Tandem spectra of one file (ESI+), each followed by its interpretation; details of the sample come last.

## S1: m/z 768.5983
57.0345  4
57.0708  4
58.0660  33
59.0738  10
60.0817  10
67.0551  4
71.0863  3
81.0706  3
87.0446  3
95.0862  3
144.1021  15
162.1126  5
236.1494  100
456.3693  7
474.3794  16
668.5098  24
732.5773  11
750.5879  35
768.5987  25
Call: Neutral losses: H2O to 750.5879, 2 H2O to 732.5773. Low-mass fragments fit 162.1126 C7H16NO3+, 144.1021 C7H14NO2+. Formula: undetermined. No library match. CE 27.5.

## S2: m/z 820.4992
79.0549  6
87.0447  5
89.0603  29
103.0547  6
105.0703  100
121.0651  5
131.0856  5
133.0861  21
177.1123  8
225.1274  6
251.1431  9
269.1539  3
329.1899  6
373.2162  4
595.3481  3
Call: Low-mass fragments fit 133.0861 C6H13O3+, 105.0703 C8H9+, 103.0547 C8H7+, 89.0603 C4H9O2+, 87.0447 C4H7O2+, 79.0549 C6H7+. Often a marker: 133.0861 (polyethylene glycol unit), 89.0603 (polyethylene glycol unit); isomers are possible. Formula: undetermined. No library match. CE 27.5.

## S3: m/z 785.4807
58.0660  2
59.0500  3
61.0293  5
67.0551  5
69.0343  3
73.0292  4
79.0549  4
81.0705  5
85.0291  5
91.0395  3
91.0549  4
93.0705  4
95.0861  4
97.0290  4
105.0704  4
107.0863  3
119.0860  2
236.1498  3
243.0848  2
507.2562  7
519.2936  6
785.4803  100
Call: Low-mass fragments fit 119.0860 C9H11+, 107.0863 C8H11+, 105.0704 C8H9+, 97.0290 C5H5O2+, 95.0861 C7H11+, 93.0705 C7H9+, 91.0549 C7H7+, 91.0395 C3H7O3+, 85.0291 C4H5O2+, 81.0705 C6H9+. Often a marker: 91.0549 (benzyl or tropylium); isomers are possible. Formula: undetermined. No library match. CE 27.5.

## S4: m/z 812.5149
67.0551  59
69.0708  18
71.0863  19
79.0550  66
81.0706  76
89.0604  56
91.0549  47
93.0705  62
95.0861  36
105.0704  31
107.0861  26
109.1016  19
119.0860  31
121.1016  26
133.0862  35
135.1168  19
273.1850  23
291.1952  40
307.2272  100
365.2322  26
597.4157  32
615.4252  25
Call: Ion formula probably C43H74NO13+. CE 27.5.
Assigned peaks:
  615.4252 = C37H59O7+
  365.2322 = C21H33O5+
  307.2272 = C19H31O3+
  273.1850 = C18H25O2+
  135.1168 = C10H15+
  133.0862 = C6H13O3+
  121.1016 = C9H13+
  119.0860 = C9H11+
  109.1016 = C8H13+
  107.0861 = C8H11+
  105.0704 = C8H9+
  95.0861 = C7H11+
  93.0705 = C7H9+
  91.0549 = C7H7+
  89.0604 = C4H9O2+
  81.0706 = C6H9+
  79.0550 = C6H7+
  71.0863 = C5H11+
  69.0708 = C5H9+
  67.0551 = C5H7+

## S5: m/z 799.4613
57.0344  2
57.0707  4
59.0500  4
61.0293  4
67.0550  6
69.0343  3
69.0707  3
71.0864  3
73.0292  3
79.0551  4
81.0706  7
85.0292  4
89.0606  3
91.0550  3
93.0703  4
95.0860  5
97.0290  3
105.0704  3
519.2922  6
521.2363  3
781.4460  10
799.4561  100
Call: Low-mass fragments fit 105.0704 C8H9+, 97.0290 C5H5O2+, 95.0860 C7H11+, 93.0703 C7H9+. Formula: undetermined. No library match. CE 27.5.

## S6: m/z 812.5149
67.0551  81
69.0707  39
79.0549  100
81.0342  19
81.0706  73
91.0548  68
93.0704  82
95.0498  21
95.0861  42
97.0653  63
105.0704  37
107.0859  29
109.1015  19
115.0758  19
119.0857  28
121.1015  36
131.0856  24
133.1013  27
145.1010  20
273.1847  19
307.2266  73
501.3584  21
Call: Ion formula probably C43H74NO13+. CE 27.5.
Assigned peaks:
  501.3584 = C31H49O5+
  307.2266 = C19H31O3+
  273.1847 = C18H25O2+
  145.1010 = C11H13+
  133.1013 = C10H13+
  131.0856 = C10H11+
  121.1015 = C9H13+
  119.0857 = C9H11+
  115.0758 = C6H11O2+
  109.1015 = C8H13+
  107.0859 = C8H11+
  105.0704 = C8H9+
  97.0653 = C6H9O+
  95.0861 = C7H11+
  95.0498 = C6H7O+
  93.0704 = C7H9+
  91.0548 = C7H7+
  81.0706 = C6H9+
  81.0342 = C5H5O+
  79.0549 = C6H7+
  69.0707 = C5H9+
  67.0551 = C5H7+

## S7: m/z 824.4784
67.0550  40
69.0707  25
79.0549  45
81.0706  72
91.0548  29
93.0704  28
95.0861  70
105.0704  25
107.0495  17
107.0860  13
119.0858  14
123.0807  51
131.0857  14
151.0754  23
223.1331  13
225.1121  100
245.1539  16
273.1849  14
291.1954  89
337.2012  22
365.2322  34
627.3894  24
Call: C43H70NO14+; most likely C43H66O14 as [M+NH4]+. No structure assigned. CE 27.5.
Assigned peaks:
  627.3894 = C37H55O8+
  365.2322 = C21H33O5+
  337.2012 = C19H29O5+
  291.1954 = C18H27O3+
  273.1849 = C18H25O2+
  245.1539 = C16H21O2+
  225.1121 = C12H17O4+
  223.1331 = C13H19O3+
  151.0754 = C9H11O2+
  131.0857 = C10H11+
  123.0807 = C8H11O+
  119.0858 = C9H11+
  107.0860 = C8H11+
  107.0495 = C7H7O+
  105.0704 = C8H9+
  95.0861 = C7H11+
  93.0704 = C7H9+
  91.0548 = C7H7+
  81.0706 = C6H9+
  79.0549 = C6H7+
  69.0707 = C5H9+
  67.0550 = C5H7+

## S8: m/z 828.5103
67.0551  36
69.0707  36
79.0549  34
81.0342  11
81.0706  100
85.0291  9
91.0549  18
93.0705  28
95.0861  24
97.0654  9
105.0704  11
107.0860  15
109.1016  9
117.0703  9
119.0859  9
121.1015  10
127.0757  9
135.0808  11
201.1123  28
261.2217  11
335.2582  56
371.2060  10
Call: Ion formula probably C43H74NO14+. CE 27.5.
Assigned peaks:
  335.2582 = C21H35O3+
  261.2217 = C18H29O+
  201.1123 = C10H17O4+
  135.0808 = C9H11O+
  127.0757 = C7H11O2+
  121.1015 = C9H13+
  119.0859 = C9H11+
  117.0703 = C9H9+
  109.1016 = C8H13+
  107.0860 = C8H11+
  105.0704 = C8H9+
  97.0654 = C6H9O+
  95.0861 = C7H11+
  93.0705 = C7H9+
  91.0549 = C7H7+
  85.0291 = C4H5O2+
  81.0706 = C6H9+
  81.0342 = C5H5O+
  79.0549 = C6H7+
  69.0707 = C5H9+
  67.0551 = C5H7+

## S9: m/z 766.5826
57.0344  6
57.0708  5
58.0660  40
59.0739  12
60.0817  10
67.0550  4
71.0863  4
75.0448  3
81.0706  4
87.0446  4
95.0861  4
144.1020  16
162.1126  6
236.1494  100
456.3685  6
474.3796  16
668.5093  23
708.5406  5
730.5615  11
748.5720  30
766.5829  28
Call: Neutral losses: 2 H2O to 730.5615. Low-mass fragments fit 162.1126 C7H16NO3+, 144.1020 C7H14NO2+. Formula: undetermined. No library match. CE 27.5.

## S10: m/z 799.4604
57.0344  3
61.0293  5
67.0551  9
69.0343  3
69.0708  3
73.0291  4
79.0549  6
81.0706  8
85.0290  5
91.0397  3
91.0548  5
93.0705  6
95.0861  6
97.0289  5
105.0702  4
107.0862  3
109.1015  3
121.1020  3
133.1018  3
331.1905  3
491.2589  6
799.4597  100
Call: Low-mass fragments fit 133.1018 C10H13+, 121.1020 C9H13+, 109.1015 C8H13+, 107.0862 C8H11+, 105.0702 C8H9+, 97.0289 C5H5O2+, 95.0861 C7H11+, 93.0705 C7H9+, 91.0548 C7H7+, 85.0290 C4H5O2+. Often a marker: 91.0548 (benzyl or tropylium); isomers are possible. Formula: undetermined. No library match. CE 27.5.

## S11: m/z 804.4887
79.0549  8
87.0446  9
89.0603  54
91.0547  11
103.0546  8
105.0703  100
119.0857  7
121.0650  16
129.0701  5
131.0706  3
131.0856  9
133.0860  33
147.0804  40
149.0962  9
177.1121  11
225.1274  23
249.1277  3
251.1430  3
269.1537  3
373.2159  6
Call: C44H70NO12+; most likely C44H66O12 as [M+NH4]+. No structure assigned. CE 27.5.
Assigned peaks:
  225.1274 = C16H17O+
  149.0962 = C10H13O+
  147.0804 = C10H11O+
  131.0856 = C10H11+
  129.0701 = C10H9+
  121.0650 = C8H9O+
  119.0857 = C9H11+
  105.0703 = C8H9+
  103.0546 = C8H7+
  91.0547 = C7H7+
  87.0446 = C4H7O2+
  79.0549 = C6H7+

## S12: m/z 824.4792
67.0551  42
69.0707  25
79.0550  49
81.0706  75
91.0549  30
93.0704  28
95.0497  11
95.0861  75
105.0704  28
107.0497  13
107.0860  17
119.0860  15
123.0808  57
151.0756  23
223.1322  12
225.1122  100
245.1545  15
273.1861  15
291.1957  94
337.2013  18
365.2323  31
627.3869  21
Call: C43H70NO14+; most likely C43H66O14 as [M+NH4]+. No structure assigned. CE 27.5.
Assigned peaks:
  365.2323 = C21H33O5+
  337.2013 = C19H29O5+
  291.1957 = C18H27O3+
  273.1861 = C18H25O2+
  245.1545 = C16H21O2+
  225.1122 = C12H17O4+
  151.0756 = C9H11O2+
  123.0808 = C8H11O+
  119.0860 = C9H11+
  107.0860 = C8H11+
  107.0497 = C7H7O+
  105.0704 = C8H9+
  95.0861 = C7H11+
  95.0497 = C6H7O+
  93.0704 = C7H9+
  91.0549 = C7H7+
  81.0706 = C6H9+
  79.0550 = C6H7+
  69.0707 = C5H9+
  67.0551 = C5H7+

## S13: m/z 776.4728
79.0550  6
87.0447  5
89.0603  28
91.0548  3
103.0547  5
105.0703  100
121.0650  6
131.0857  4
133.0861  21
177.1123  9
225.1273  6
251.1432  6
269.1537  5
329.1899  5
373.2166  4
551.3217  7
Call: Low-mass fragments fit 133.0861 C6H13O3+, 121.0650 C8H9O+, 105.0703 C8H9+, 103.0547 C8H7+, 89.0603 C4H9O2+. Often a marker: 133.0861 (polyethylene glycol unit), 89.0603 (polyethylene glycol unit); isomers are possible. Formula: undetermined. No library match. CE 27.5.

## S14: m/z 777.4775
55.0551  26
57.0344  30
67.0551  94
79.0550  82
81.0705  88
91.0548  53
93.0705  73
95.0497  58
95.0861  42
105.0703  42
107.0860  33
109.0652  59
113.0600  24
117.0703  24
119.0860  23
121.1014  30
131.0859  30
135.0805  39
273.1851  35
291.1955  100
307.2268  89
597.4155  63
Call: Ion formula probably C43H69O12+. CE 27.5.
Assigned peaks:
  597.4155 = C37H57O6+
  307.2268 = C19H31O3+
  291.1955 = C18H27O3+
  273.1851 = C18H25O2+
  135.0805 = C9H11O+
  131.0859 = C10H11+
  121.1014 = C9H13+
  119.0860 = C9H11+
  117.0703 = C9H9+
  113.0600 = C6H9O2+
  109.0652 = C7H9O+
  107.0860 = C8H11+
  105.0703 = C8H9+
  95.0861 = C7H11+
  95.0497 = C6H7O+
  93.0705 = C7H9+
  91.0548 = C7H7+
  81.0705 = C6H9+
  79.0550 = C6H7+
  67.0551 = C5H7+
  57.0344 = C3H5O+
  55.0551 = C4H7+

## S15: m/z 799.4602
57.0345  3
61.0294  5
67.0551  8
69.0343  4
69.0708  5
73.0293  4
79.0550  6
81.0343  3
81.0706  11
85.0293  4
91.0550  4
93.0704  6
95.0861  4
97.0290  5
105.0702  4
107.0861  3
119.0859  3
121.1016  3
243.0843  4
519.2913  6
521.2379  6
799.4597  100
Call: Low-mass fragments fit 121.1016 C9H13+, 119.0859 C9H11+, 107.0861 C8H11+, 105.0702 C8H9+, 97.0290 C5H5O2+, 95.0861 C7H11+, 93.0704 C7H9+. Formula: undetermined. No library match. CE 27.5.

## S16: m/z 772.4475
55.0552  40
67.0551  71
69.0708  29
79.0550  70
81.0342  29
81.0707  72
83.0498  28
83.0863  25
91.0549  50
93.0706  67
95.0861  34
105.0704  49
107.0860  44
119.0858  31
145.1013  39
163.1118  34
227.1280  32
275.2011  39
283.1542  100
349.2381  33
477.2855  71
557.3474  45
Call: C39H66NO14+; most likely C39H62O14 as [M+NH4]+. No structure assigned. CE 27.5.
Assigned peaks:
  477.2855 = C27H41O7+
  349.2381 = C21H33O4+
  283.1542 = C15H23O5+
  275.2011 = C18H27O2+
  227.1280 = C12H19O4+
  163.1118 = C11H15O+
  145.1013 = C11H13+
  119.0858 = C9H11+
  107.0860 = C8H11+
  105.0704 = C8H9+
  95.0861 = C7H11+
  93.0706 = C7H9+
  91.0549 = C7H7+
  83.0863 = C6H11+
  83.0498 = C5H7O+
  81.0707 = C6H9+
  81.0342 = C5H5O+
  79.0550 = C6H7+
  69.0708 = C5H9+
  67.0551 = C5H7+
  55.0552 = C4H7+

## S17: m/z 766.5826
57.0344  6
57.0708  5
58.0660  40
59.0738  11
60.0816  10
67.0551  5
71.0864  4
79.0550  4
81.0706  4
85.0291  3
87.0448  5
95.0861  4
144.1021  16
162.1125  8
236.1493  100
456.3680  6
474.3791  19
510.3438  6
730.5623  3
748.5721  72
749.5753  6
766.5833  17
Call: Neutral losses: H2O to 748.5721. Low-mass fragments fit 162.1125 C7H16NO3+, 144.1021 C7H14NO2+. Formula: undetermined. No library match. CE 27.5.

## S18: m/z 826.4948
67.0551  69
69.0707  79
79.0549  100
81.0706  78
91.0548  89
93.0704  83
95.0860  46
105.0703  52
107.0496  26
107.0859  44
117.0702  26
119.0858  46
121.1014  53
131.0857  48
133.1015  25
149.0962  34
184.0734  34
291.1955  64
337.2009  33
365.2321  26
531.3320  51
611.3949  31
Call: Low-mass fragments fit 149.0962 C10H13O+, 133.1015 C10H13+, 131.0857 C10H11+, 121.1014 C9H13+, 119.0858 C9H11+, 117.0702 C9H9+, 107.0859 C8H11+, 107.0496 C7H7O+, 105.0703 C8H9+, 95.0860 C7H11+, 93.0704 C7H9+, 91.0548 C7H7+, 81.0706 C6H9+. Often a marker: 91.0548 (benzyl or tropylium); isomers are possible. Formula: undetermined. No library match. CE 27.5.

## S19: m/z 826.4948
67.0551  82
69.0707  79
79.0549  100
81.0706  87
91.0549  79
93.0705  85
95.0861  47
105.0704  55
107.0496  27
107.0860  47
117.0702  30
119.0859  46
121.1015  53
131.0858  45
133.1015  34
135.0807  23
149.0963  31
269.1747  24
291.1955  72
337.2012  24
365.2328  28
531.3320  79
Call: C43H72NO14+; most likely C43H68O14 as [M+NH4]+. No structure assigned. CE 27.5.
Assigned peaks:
  531.3320 = C31H47O7+
  365.2328 = C21H33O5+
  337.2012 = C19H29O5+
  291.1955 = C18H27O3+
  269.1747 = C15H25O4+
  149.0963 = C10H13O+
  135.0807 = C9H11O+
  133.1015 = C10H13+
  131.0858 = C10H11+
  121.1015 = C9H13+
  119.0859 = C9H11+
  117.0702 = C9H9+
  107.0860 = C8H11+
  107.0496 = C7H7O+
  105.0704 = C8H9+
  95.0861 = C7H11+
  93.0705 = C7H9+
  91.0549 = C7H7+
  81.0706 = C6H9+
  79.0549 = C6H7+
  69.0707 = C5H9+
  67.0551 = C5H7+

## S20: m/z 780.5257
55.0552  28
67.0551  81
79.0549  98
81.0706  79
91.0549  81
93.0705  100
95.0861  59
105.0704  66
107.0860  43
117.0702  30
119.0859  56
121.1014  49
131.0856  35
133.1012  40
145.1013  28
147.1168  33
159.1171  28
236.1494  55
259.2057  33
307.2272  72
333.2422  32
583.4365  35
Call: Low-mass fragments fit 159.1171 C12H15+, 147.1168 C11H15+, 145.1013 C11H13+, 133.1012 C10H13+, 131.0856 C10H11+, 121.1014 C9H13+, 119.0859 C9H11+, 117.0702 C9H9+, 107.0860 C8H11+, 105.0704 C8H9+, 95.0861 C7H11+, 93.0705 C7H9+, 91.0549 C7H7+, 81.0706 C6H9+, 79.0549 C6H7+. Often a marker: 91.0549 (benzyl or tropylium); isomers are possible. Formula: undetermined. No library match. CE 27.5.

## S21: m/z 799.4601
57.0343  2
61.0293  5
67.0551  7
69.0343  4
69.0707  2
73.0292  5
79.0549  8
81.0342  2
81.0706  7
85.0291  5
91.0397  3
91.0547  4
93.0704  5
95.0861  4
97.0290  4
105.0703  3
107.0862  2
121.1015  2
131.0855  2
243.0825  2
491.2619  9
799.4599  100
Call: Low-mass fragments fit 131.0855 C10H11+, 121.1015 C9H13+, 107.0862 C8H11+, 105.0703 C8H9+, 97.0290 C5H5O2+, 95.0861 C7H11+, 93.0704 C7H9+, 91.0547 C7H7+, 91.0397 C3H7O3+, 85.0291 C4H5O2+, 81.0706 C6H9+. Often a marker: 91.0547 (benzyl or tropylium); isomers are possible. Formula: undetermined. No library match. CE 27.5.

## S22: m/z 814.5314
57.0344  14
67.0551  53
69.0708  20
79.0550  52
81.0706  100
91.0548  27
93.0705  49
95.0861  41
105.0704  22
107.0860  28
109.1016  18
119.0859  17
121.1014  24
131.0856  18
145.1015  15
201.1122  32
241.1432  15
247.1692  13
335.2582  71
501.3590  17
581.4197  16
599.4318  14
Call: Low-mass fragments fit 145.1015 C11H13+, 131.0856 C10H11+, 121.1014 C9H13+, 119.0859 C9H11+, 109.1016 C8H13+, 107.0860 C8H11+, 105.0704 C8H9+, 95.0861 C7H11+, 93.0705 C7H9+, 91.0548 C7H7+. Often a marker: 91.0548 (benzyl or tropylium); isomers are possible. Formula: undetermined. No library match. CE 27.5.

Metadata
Species named by the depositors: Adiantum capillus-veneris
MS platform: Q Exactive
Dataset: Reference metabolome of Adiantum capillus-veneris, several tissues, redundant spectra removed
